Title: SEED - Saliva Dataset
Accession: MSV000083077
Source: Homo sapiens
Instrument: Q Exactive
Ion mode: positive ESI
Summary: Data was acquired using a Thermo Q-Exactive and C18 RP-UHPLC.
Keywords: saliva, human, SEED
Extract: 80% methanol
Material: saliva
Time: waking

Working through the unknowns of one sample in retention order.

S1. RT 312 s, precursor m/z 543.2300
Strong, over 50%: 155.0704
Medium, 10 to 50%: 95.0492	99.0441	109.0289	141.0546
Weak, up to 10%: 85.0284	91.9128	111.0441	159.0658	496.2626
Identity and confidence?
By mass alone: 155.0704 C8H11O3+, 141.0546 C7H9O3+, 111.0441 C6H7O2+, 109.0289 C6H5O2+, 99.0441 C5H7O2+, 95.0492 C6H7O+, 85.0284 C4H5O2+. No formula scored well. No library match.

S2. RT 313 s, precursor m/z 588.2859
Strong, over 50%: 155.0703 [C8H11O3+]
Medium, 10 to 50%: 95.0491 [C6H7O+]	99.0440 [C5H7O2+]	141.0547 [C7H9O3+]
Weak, up to 10%: 75.0441 [C3H7O2+]	81.0336 [C5H5O+]	85.0284 [C4H5O2+]	127.0754	173.0807 [C8H13O4+]	374.7581
Best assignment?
Ion formula probably C24H46NO15+.

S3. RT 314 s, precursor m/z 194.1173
Strong, over 50%: 135.0440 [C8H7O2+]	194.1175 [precursor]
Medium, 10 to 50%: 58.0656 [C3H8N+]
Weak, up to 10%: 58.9609	71.9521	84.9598	107.0491	111.9683	135.1167	136.0473
Identity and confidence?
[M]+ of C11H16NO2; best candidate, uncertain: (4-carboxyphenyl)methyl-trimethylazanium, C[N+](C)(C)Cc1ccc(C(=O)O)cc1.
Structure candidates for C11H16NO2 [M]+, most likely first: 56% (4-carboxyphenyl)methyl-trimethylazanium, C[N+](C)(C)Cc1ccc(C(=O)O)cc1 | 6% (3-carboxyphenyl)methyl-trimethylazanium, C[N+](C)(C)Cc1cccc(C(=O)O)c1 | 38% other

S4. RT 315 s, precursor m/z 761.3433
Strong, over 50%: 155.0704 [C8H11O3+]
Medium, 10 to 50%: 99.0442 [C5H7O2+]	141.0552 [C7H9O3+]
Weak, up to 10%: 125.0597 [C7H9O2+]	200.1496	237.1171	307.0847	512.0140	674.1827	703.8538
Annotation?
Ion formula probably C32H57O20+. This ion alone may not settle the call.

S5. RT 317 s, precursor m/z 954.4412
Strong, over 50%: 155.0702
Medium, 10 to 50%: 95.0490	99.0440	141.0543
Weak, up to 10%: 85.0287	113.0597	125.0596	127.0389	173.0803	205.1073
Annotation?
By mass alone: 155.0702 C8H11O3+, 141.0543 C7H9O3+, 125.0596 C7H9O2+, 113.0597 C6H9O2+, 99.0440 C5H7O2+, 95.0490 C6H7O+, 85.0287 C4H5O2+. No formula scored well. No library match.

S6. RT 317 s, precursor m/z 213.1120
Strong, over 50%: 73.0650 [C4H9O+]	141.0546 [C7H9O3+]	213.1117 [precursor]
Medium, 10 to 50%: 88.0757	97.0645 [C6H9O+]	109.0285 [C6H5O2+]	131.9300	139.0389 [C7H7O3+]	149.9408
Weak, up to 10%: 91.9138
Best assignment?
Likely formula C11H16O4 ([M+H]+, ion C11H17O4+). A better scan would help confirm this.

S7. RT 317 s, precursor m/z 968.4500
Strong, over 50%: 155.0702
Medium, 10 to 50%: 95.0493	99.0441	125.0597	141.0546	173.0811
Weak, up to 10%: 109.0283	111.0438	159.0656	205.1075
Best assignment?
By mass alone: 155.0702 C8H11O3+, 141.0546 C7H9O3+, 125.0597 C7H9O2+, 111.0438 C6H7O2+, 109.0283 C6H5O2+, 99.0441 C5H7O2+, 95.0493 C6H7O+. No formula scored well. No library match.

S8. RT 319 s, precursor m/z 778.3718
Strong, over 50%: 155.0704 [C8H11O3+]
Medium, 10 to 50%: 95.0492 [C6H7O+]	99.0442 [C5H7O2+]	141.0544 [C7H9O3+]	173.0808 [C8H13O4+]
Weak, up to 10%: 85.0288	125.0599 [C7H9O2+]	127.0762	205.1074 [C9H17O5+]	315.0904
Best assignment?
Ion formula probably C32H60NO20+.

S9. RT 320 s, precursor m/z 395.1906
Strong, over 50%: 155.0705 [C8H11O3+]
Medium, 10 to 50%: 95.0490 [C6H7O+]	99.0442 [C5H7O2+]
Weak, up to 10%: 76.0698	125.0600 [C7H9O2+]	127.0758 [C7H11O2+]	173.0810 [C8H13O4+]	382.0531
Identity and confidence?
Likely formula C17H30O10 ([M+H]+, ion C17H31O10+). A better scan would help confirm this.
Structure candidates for C17H30O10 [M+H]+, most likely first: 8% COCC1OC(OC2C3COC(O3)C(OC)C2OC)C(OC)C(OC)C1O (in silico) | 3% COCC1OC(OC2C3COC(O3)C(O)C2OC)C(OC)C(OC)C1OC (in silico) | 3% COCC1OC(OC2C=C(OC)C(O)OC2CO)C(OC)C(OC)C1OC | 86% other

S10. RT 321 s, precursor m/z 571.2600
Strong, over 50%: 155.0704 [C8H11O3+]
Medium, 10 to 50%: 95.0490 [C6H7O+]	99.0439 [C5H7O2+]
Weak, up to 10%: 85.0285 [C4H5O2+]	125.0599 [C7H9O2+]	127.0746 [C7H11O2+]	141.0543 [C7H9O3+]	173.0802 [C8H13O4+]	211.0348	405.8089
Best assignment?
Likely formula C24H42O15 ([M+H]+, ion C24H43O15+).
Structure candidates for C24H44O16 [M+H-H2O]+, most likely first: 14% COCC1OC(OC2C(COC)OC(OC3C(COC)OC(O)C(OC)C3O)C(OC)C2O)C(OC)C(O)C1O | 6% COCC1OC(OC2C(COC)OC(OC3C(COC)OC(O)C(O)C3OC)C(O)C2OC)C(O)C(OC)C1O | 4% COC1C(O)OC(CO)C(OC2OC(CO)C(OC3OC(CO)C(O)C(OC)C3OC)C(OC)C2OC)C1OC | 76% other

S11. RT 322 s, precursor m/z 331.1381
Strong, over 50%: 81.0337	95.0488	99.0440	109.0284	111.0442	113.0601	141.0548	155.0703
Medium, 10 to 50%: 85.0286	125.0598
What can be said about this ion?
Formula candidates: C15H23O8+ (score 0.89, explains 100%). Top candidate: [M+H]+ of C15H22O8. Under C15H23O8+: peaks explained: 155.0703 C8H11O3+, 141.0548 C7H9O3+, 125.0598 C7H9O2+, 113.0601 C6H9O2+, 111.0442 C6H7O2+, 109.0284 C6H5O2+, 99.0440 C5H7O2+, 95.0488 C6H7O+, 85.0286 C4H5O2+, 81.0337 C5H5O+. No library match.

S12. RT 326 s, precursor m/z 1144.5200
Strong, over 50%: 155.0702 [C8H11O3+]
Medium, 10 to 50%: 99.0441 [C5H7O2+]	141.0547 [C7H9O3+]
Weak, up to 10%: 85.0285 [C4H5O2+]	95.0492 [C6H7O+]	109.0285 [C6H5O2+]	111.0443 [C6H7O2+]	125.0594 [C7H9O2+]	173.0799 [C8H13O4+]	1097.6168
What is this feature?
Ion formula probably C54H82NO25+. This ion alone may not settle the call.

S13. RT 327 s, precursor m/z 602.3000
Strong, over 50%: 155.0703 [C8H11O3+]
Medium, 10 to 50%: 95.0492 [C6H7O+]	99.0442 [C5H7O2+]	141.0543 [C7H9O3+]
Weak, up to 10%: 70.9044	75.9962	111.0447 [C6H7O2+]	143.1073 [C8H15O2+]	173.0809 [C8H13O4+]	469.9863
Best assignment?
Likely formula C25H44O15 ([M+NH4]+, ion C25H48NO15+).

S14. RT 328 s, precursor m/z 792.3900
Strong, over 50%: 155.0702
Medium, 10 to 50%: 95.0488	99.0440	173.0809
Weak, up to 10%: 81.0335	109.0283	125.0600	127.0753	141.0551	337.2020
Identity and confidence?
By mass alone: 173.0809 C8H13O4+, 155.0702 C8H11O3+, 141.0551 C7H9O3+, 127.0753 C7H11O2+, 125.0600 C7H9O2+, 109.0283 C6H5O2+, 99.0440 C5H7O2+, 81.0335 C5H5O+. No formula scored well. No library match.

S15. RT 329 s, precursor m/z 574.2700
Strong, over 50%: 155.0702 [C8H11O3+]
Medium, 10 to 50%: 99.0442 [C5H7O2+]	141.0545 [C7H9O3+]
Weak, up to 10%: 81.0338 [C5H5O+]	95.0491 [C6H7O+]	127.0381 [C6H7O3+]	159.0656 [C7H11O4+]	173.0808 [C8H13O4+]	340.7116	511.4881
Identity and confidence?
Likely formula C23H40O15 ([M+NH4]+, ion C23H44NO15+).

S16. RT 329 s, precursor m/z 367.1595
Strong, over 50%: 155.0704 [C8H11O3+]
Medium, 10 to 50%: 75.0444 [C3H7O2+]	85.0284 [C4H5O2+]	95.0491 [C6H7O+]	99.0440 [C5H7O2+]	109.0286 [C6H5O2+]	141.0547 [C7H9O3+]
Weak, up to 10%: 125.0598 [C7H9O2+]	127.0390 [C6H7O3+]	159.0654 [C7H11O4+]
What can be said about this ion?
Ion formula probably C15H27O10+.

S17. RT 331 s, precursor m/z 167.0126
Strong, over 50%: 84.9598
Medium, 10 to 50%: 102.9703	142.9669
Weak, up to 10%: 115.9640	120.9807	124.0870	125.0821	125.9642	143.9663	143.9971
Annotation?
Reads as inorganic or metal-containing ion.

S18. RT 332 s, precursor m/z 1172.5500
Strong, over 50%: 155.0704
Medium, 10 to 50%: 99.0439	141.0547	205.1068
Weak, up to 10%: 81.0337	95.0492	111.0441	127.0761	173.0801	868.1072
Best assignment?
By mass alone: 155.0704 C8H11O3+, 141.0547 C7H9O3+, 111.0441 C6H7O2+, 99.0439 C5H7O2+, 95.0492 C6H7O+, 81.0337 C5H5O+. No formula scored well. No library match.

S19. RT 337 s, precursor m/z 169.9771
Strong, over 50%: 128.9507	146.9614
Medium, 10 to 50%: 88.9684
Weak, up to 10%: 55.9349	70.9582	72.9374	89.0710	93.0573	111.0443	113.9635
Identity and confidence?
Reads as inorganic or metal-containing ion.

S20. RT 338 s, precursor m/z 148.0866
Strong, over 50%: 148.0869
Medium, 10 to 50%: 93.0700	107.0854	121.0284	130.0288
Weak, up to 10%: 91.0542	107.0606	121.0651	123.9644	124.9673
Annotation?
Ion formula probably C8H10N3+.

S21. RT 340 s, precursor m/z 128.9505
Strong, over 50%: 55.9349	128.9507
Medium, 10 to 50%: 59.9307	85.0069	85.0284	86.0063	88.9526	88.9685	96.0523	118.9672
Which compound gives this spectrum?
Reads as inorganic or metal-containing ion. A better scan would help confirm this.

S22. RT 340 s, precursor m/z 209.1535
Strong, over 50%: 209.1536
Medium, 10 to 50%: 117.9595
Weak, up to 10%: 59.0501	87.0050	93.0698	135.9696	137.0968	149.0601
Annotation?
Ion formula probably C13H21O2+. A better scan would help confirm this.

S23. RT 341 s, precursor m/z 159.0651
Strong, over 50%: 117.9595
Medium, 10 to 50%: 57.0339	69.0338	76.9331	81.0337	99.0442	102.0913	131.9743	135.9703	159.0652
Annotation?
Ion formula probably C7H11O4+. Some main peaks are unassigned, so the spectrum may be mixed.

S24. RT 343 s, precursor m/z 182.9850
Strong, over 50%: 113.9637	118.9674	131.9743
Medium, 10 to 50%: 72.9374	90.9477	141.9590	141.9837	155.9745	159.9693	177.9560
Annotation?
Reads as inorganic or metal-containing ion.

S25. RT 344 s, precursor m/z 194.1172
Strong, over 50%: 135.0439 [C8H7O2+]	194.1174 [precursor]
Medium, 10 to 50%: 58.0656 [C3H8N+]
Weak, up to 10%: 71.9521	107.0490 [C7H7O+]	111.9682	129.9787	136.0477	148.9762	188.9242
Annotation?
[M]+ of C11H16NO2; best candidate, uncertain: (4-carboxyphenyl)methyl-trimethylazanium, C[N+](C)(C)Cc1ccc(C(=O)O)cc1.
Structure candidates for C11H16NO2 [M]+, most likely first: 57% (4-carboxyphenyl)methyl-trimethylazanium, C[N+](C)(C)Cc1ccc(C(=O)O)cc1 | 6% (3-carboxyphenyl)methyl-trimethylazanium, C[N+](C)(C)Cc1cccc(C(=O)O)c1 | 37% other

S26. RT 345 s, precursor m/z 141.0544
Strong, over 50%: 81.0336 [C5H5O+]	109.0284 [C6H5O2+]	141.0545 [precursor]
Medium, 10 to 50%: 72.9374	90.9476	113.0596 [C6H9O2+]	113.9636	116.9719	118.9673	131.9741
What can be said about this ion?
Likely formula C7H8O3 ([M+H]+, ion C7H9O3+).

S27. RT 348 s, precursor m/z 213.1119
Strong, over 50%: 73.0650 [C4H9O+]	139.0390 [C7H7O3+]	141.0546 [C7H9O3+]	149.9402	213.1118 [precursor]
Medium, 10 to 50%: 97.0647 [C6H9O+]	109.0285 [C6H5O2+]	124.0517 [C7H8O2+•]	131.9300
Weak, up to 10%: 81.0335 [C5H5O+]
Identity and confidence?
Likely formula C11H16O4 ([M+H]+, ion C11H17O4+).

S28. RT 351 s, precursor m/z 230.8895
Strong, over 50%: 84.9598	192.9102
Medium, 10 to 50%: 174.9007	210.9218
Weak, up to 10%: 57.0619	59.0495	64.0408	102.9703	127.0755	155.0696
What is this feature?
Reads as inorganic or metal-containing ion.

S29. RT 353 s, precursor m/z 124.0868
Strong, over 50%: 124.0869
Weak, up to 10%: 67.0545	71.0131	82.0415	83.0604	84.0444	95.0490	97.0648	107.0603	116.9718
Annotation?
The ion is C6H10N3+.

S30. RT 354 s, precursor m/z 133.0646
Strong, over 50%: 105.0699 [C8H9+]	133.0649 [precursor]
Medium, 10 to 50%: 79.0544 [C6H7+]	123.0804
Weak, up to 10%: 53.0392 [C4H5+]	72.9375	92.8998	98.0073	103.0541 [C8H7+]	106.0734
What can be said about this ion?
Likely formula C9H10O2 ([M+H-H2O]+, ion C9H9O+). A better scan would help confirm this.
Structure candidates for C9H10O2 [M+H-H2O]+, most likely first: 8% 3,4-Dimethylbenzoic acid, Cc1ccc(C(=O)O)cc1C | 6% 3,5-dimethylbenzoic acid, Cc1cc(C)cc(C(=O)O)c1 | 6% 4-ethylbenzoic-acid, CCc1ccc(C(=O)O)cc1 | 80% other

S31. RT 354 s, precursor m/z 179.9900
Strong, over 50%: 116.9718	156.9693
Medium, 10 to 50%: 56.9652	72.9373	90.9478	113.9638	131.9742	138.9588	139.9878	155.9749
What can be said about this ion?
Reads as inorganic or metal-containing ion.

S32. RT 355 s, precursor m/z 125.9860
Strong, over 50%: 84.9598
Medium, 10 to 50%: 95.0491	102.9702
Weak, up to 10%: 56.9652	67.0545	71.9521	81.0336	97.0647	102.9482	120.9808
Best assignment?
Reads as inorganic or metal-containing ion.

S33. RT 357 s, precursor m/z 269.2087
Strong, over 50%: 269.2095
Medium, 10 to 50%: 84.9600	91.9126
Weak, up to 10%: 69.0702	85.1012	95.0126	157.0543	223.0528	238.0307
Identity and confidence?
The ion is C14H30NaO3+. This ion alone may not settle the call.

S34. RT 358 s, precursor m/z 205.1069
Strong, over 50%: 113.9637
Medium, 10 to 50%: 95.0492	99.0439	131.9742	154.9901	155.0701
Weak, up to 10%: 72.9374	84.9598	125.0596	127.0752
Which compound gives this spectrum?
The ion is C9H17O5+. A better scan would help confirm this. Some main peaks are unassigned, so the spectrum may be mixed.
